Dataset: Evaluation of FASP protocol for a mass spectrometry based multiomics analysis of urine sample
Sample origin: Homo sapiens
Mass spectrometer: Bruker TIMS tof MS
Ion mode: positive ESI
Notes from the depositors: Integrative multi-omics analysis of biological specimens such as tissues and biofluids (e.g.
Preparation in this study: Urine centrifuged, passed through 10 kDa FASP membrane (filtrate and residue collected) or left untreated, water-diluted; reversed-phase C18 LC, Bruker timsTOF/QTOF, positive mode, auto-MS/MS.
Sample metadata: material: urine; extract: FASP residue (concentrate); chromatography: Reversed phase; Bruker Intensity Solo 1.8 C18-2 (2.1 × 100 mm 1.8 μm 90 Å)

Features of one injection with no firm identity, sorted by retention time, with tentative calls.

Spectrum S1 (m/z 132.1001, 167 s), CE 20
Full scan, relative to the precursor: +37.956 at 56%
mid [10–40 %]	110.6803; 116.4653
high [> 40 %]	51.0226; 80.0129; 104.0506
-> Tentative composition C6H14NO2+. This scan alone may not settle the call. Some main peaks are unassigned, so the spectrum may be mixed.

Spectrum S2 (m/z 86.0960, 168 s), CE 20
mid [10–40 %]	40.8660
high [> 40 %]	44.0489 [C2H6N+ (loss of C3H6)]; 45.0325; 86.0945
-> Ion C5H12N+, likely [M+H]+ of C5H11N; structure open. This scan alone may not settle the call.
Structure candidates for C5H11N [M+H]+, most likely first: Piperidine, C1CCNCC1 30%; 2-Methylpyrrolidine, CC1CCCN1 7%; something else 63%

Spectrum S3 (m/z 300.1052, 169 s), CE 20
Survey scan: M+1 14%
low [≤ 10 %]	43.0546 [C3H7+]; 45.0460; 54.0362; 56.0487 [C3H6N+]; 56.9418; 73.0275 [C3H5O2+]; 87.0427 [C4H7O2+]; 110.0450; 123.9366; 125.0342; 125.0782; 153.0225; 153.0386 [C4H9O6+]; 170.0403; 195.0346; 237.1224; 240.0287; 263.0019
mid [10–40 %]	45.0333 [C2H5O+]; 109.0508 [C6H7NO+•]; 109.0724
high [> 40 %]	124.0747 [C7H10NO+]
-> Tentative composition C13H18NO7+.

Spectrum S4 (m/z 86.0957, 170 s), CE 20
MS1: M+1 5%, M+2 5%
high [> 40 %]	41.0381 [C3H5+ (loss of C2H7N)]; 44.0138
-> The ion is C5H12N+.

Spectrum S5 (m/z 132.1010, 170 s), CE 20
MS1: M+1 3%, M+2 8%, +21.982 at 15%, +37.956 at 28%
mid [10–40 %]	88.0897
high [> 40 %]	41.0479; 44.0492 [C2H6N+ (loss of C4H8O2)]; 45.0313; 53.0046; 55.0530 [C4H7+ (loss of C2H7NO2)]
-> Tentative composition C6H14NO2+.

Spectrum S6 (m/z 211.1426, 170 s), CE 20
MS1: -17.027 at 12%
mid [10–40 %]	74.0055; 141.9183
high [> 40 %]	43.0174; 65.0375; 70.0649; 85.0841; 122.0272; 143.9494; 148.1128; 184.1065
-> The ion is C11H19N2O2+. This scan alone may not settle the call. Some main peaks are unassigned, so the spectrum may be mixed.

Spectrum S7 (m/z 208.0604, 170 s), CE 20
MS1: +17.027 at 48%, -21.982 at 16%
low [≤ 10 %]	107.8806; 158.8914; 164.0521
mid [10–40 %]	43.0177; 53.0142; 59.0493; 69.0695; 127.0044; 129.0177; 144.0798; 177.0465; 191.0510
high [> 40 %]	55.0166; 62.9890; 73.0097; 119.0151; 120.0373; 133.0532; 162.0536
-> Small ions: 129.0177 C5H5O4+, 59.0493 C3H7O+, 43.0177 C2H3O+.

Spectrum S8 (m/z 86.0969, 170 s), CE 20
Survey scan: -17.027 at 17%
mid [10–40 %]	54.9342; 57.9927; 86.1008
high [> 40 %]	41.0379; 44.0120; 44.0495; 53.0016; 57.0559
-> Neutral losses: C3H6 to 44.0495. Small ions: 44.0495 C2H6N+, 41.0379 C3H5+.

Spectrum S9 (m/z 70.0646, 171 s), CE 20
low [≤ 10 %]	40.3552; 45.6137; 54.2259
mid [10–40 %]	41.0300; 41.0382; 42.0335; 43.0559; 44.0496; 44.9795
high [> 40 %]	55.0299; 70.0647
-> The ion is C4H8N+. This scan alone may not settle the call.

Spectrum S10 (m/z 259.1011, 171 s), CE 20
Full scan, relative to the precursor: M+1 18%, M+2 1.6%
mid [10–40 %]	41.0388 [C3H5+]; 42.0328 [C2H4N+]; 43.0185 [C2H3O+]; 44.0539; 45.0325 [C2H5O+]; 55.0169 [C3H3O+]; 56.0466; 57.0336 [C3H5O+]; 59.0486 [C3H7O+]; 62.0318; 73.0281 [C3H5O2+]; 77.0228 [C2H5O3+]; 91.0529 [C7H7+]; 100.0204; 120.0183; 136.0737; 154.0478; 171.0873 [C6H11N4O2+ (loss of C3H4O3)]; 211.0051; 214.0432; 223.0206
high [> 40 %]	110.0331 [C4H4N3O+]
-> [M+H]+ of C9H14N4O5; best candidate, uncertain: Acadesine, NC(=O)c1ncn(C2OC(CO)C(O)C2O)c1N.
Structure candidates for C9H14N4O5 [M+H]+, most likely first: Acadesine, NC(=O)c1ncn(C2OC(CO)C(O)C2O)c1N 56%; NC(=O)c1c(N)cnn1C1OC(CO)C(O)C1O 4%; something else 40%

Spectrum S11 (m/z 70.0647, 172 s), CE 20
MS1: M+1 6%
low [≤ 10 %]	54.6805; 55.9395; 56.0350; 68.0503
mid [10–40 %]	41.0382 [C3H5+ (loss of CH3N)]; 42.0341 [C2H4N+ (loss of C2H4)]; 43.0542 [C3H7+ (loss of HCN)]; 44.0496 [C2H6N+ (loss of C2H2)]; 55.0282
high [> 40 %]	70.0648 [precursor]
-> The ion is C4H8N+. This scan alone may not settle the call.

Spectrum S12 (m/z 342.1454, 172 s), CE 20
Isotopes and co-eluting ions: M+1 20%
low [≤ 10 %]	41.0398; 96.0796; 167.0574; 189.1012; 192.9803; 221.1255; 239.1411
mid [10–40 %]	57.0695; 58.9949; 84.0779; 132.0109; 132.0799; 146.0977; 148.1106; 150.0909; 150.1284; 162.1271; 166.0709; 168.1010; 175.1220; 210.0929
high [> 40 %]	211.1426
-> Ranked ion formulas (unconfirmed): C15H24N3O4S+ (score 0.21, explains 65%). Small ions: 168.1010 C9H14NO2+, 148.1106 C10H14N+, 132.0799 C9H10N+, 96.0796 C6H10N+, 57.0695 C4H9+.

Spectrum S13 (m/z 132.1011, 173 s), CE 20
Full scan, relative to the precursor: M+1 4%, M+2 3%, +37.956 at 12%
mid [10–40 %]	47.6925
high [> 40 %]	86.0964 [C5H12N+ (loss of CH2O2)]
-> Ion C6H14NO2+, likely [M+H]+ of C6H13NO2; structure open. This scan alone may not settle the call.
Structure candidates for C6H13NO2 [M+H]+, most likely first: Leucine, CC(C)CC(N)C(=O)O 26%; Isoleucine, CCC(C)C(N)C(=O)O 4%; something else 70%

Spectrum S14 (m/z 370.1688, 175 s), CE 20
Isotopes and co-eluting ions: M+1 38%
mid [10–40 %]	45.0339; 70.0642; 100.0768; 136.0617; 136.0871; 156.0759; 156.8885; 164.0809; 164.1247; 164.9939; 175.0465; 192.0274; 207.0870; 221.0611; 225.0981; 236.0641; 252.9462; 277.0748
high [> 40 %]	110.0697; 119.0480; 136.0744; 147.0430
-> Small ions: 156.0759 C6H10N3O2+, 136.0744 C8H10NO+, 70.0642 C4H8N+. Commonly read as 136.0744 (tyrosine immonium), 70.0642 (proline immonium), though other structures fit.

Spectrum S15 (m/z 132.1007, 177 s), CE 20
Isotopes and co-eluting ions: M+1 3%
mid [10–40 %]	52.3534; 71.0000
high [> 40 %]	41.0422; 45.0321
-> Tentative composition C6H14NO2+. Some main peaks are unassigned, so the spectrum may be mixed.

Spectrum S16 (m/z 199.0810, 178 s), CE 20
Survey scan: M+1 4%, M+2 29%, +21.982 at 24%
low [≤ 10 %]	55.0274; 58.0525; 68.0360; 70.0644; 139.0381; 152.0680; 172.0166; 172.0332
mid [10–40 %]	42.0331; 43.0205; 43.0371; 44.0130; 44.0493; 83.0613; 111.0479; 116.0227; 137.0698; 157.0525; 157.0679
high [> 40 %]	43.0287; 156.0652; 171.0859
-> Tentative composition C7H11N4O3+.

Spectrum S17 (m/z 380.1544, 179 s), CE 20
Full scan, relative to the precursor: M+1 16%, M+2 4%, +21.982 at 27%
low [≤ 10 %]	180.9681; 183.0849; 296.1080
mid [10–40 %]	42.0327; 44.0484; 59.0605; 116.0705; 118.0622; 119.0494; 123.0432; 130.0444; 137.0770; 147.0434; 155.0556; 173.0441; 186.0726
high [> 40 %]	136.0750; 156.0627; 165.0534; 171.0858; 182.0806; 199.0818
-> Small ions: 171.0858 C6H11N4O2+, 136.0750 C8H10NO+, 123.0432 C7H7O2+. Commonly read as 136.0750 (tyrosine immonium), though other structures fit.

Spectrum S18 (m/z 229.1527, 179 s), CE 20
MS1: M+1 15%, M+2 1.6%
low [≤ 10 %]	57.0332; 59.0726; 71.0683; 114.0543 [C5H8NO2+]; 114.0895; 115.0924; 116.0690; 124.0752 [C7H10NO+]; 143.0874; 170.0801 [C8H12NO3+ (loss of C3H9N)]
mid [10–40 %]	58.0646 [C3H8N+]; 60.0803 [C3H10N+]; 70.0647 [C4H8N+]
high [> 40 %]	142.0853 [C7H12NO2+ (loss of C4H9NO)]; 229.1532 [precursor]
-> [M]+ of C11H21N2O3; best candidate, uncertain: Tmap, CC(C(=O)N1CCCC1C(=O)[O-])[N+](C)(C)C.
Structure candidates for C11H20N2O3 [M]+, most likely first: Tmap, CC(C(=O)N1CCCC1C(=O)[O-])[N+](C)(C)C 70%; something else 30%

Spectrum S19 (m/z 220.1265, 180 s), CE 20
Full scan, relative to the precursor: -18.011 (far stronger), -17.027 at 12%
low [≤ 10 %]	174.0641
mid [10–40 %]	41.0379 [C3H5+]; 43.0179 [C2H3O+]; 43.0540 [C3H7+]; 44.0492 [C2H6N+]; 57.0440 [C2H5N2+]; 59.0492 [C3H7O+]; 65.0119; 71.9539; 90.9474; 119.0334 [C4H7O4+]; 120.0372; 120.0803; 130.0626; 131.0623; 160.0421
high [> 40 %]	45.0324 [C2H5O+]; 70.0653 [C4H8N+]; 71.0486 [C4H7O+]; 71.0605 [C3H7N2+]; 88.0842; 202.1157
-> Tentative composition C8H18N3O4+. This ion alone may not settle the call.

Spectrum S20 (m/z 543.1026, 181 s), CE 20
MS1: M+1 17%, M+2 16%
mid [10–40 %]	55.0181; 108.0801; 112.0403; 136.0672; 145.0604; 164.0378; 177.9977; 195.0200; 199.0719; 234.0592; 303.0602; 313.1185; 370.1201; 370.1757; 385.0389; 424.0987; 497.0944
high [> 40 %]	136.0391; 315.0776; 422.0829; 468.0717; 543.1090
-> Neutral losses: C2H5NO2 to 468.0717. Small ions: 108.0801 C7H10N+.

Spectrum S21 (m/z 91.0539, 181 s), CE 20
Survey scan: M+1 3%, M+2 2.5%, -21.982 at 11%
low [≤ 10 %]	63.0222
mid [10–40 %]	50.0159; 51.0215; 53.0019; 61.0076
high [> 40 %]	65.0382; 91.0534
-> Small ions: 65.0382 C5H5+, 63.0222 C5H3+.

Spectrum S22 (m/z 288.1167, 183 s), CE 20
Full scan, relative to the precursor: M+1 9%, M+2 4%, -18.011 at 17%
low [≤ 10 %]	44.0498 [C2H6N+]; 45.0333 [C2H5O+]; 46.0377; 56.0484 [C3H6N+]; 70.0285 [C3H4NO+]; 74.0209; 84.0439 [C4H6NO+]; 94.0269; 101.0699 [C4H9N2O+]; 112.0389 [C5H6NO2+]; 118.0771; 121.0655; 124.9901; 173.0566; 174.0518
mid [10–40 %]	43.0167 [C2H3O+]; 127.0494 [C5H7N2O2+]; 145.0607 [C5H9N2O3+]; 173.0907 [C7H13N2O3+]; 224.1015 [C10H14N3O3+ (loss of CH2O2 + H2O)]
high [> 40 %]	70.0648 [C4H8N+]; 116.0691 [C5H10NO2+]
-> Ion C11H18N3O6+, likely [M+H]+ of C11H17N3O6; structure open. This scan alone may not settle the call.
Structure candidates for C11H17N3O6 [M+H]+, most likely first: Asp-Gly-Pro, NC(CC(=O)O)C(=O)NCC(=O)N1CCCC1C(=O)O 20%; NC(CC(=O)NCC(=O)N1CCCC1C(=O)O)C(=O)O (in silico) 12%; something else 68%
